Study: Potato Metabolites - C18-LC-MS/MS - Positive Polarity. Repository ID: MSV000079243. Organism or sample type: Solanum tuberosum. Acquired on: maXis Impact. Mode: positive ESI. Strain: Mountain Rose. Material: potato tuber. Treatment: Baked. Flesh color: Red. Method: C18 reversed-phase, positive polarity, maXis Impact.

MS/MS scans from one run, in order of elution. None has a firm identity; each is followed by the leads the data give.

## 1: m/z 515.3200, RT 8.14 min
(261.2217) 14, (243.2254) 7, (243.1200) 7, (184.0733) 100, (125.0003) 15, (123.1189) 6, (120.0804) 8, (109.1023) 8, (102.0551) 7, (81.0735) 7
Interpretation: Small ions: 109.1023 C8H13+, 102.0551 C4H8NO2+. No confident formula. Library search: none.

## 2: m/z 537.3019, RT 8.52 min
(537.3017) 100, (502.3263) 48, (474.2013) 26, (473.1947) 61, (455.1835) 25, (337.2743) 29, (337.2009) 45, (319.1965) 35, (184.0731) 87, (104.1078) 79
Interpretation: Small ions: 104.1078 C5H14NO+. No confident formula. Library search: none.

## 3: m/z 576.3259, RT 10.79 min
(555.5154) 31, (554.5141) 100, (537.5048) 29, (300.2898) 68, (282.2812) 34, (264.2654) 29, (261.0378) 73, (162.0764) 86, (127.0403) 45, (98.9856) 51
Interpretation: No confident formula. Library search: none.

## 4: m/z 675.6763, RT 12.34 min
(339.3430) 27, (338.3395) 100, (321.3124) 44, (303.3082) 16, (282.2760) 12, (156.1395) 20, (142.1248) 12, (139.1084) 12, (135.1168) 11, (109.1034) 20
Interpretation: A weak lead: FA 22:1 amide, C22H43NO, [2M+H]+. This ion alone may not settle the call. (p = 0.84).
Peak assignments: 135.1168 C10H15+ | 156.1395 C9H18NO+ | 321.3124 C22H41O+ | 338.3395 C22H44NO+

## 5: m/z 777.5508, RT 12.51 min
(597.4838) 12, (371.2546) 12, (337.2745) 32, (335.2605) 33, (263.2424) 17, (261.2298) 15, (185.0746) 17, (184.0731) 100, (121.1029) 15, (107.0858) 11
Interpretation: Mass differences fit C6H12O6 to 597.4838. Small ions: 107.0858 C8H11+. No confident formula. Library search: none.

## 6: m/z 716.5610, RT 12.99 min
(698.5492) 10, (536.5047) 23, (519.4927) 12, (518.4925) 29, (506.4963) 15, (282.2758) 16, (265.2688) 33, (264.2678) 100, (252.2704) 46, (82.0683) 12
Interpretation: A weak lead: HexCer 34:1;O3, C40H77NO9, [M+H]+. (p = 0.68).
Peak assignments: 252.2704 C17H34N+ | 264.2678 C18H34N+ | 506.4963 C33H64NO2+ | 518.4925 C34H64NO2+ | 519.4927 C38H63+ | 536.5047 C34H66NO3+
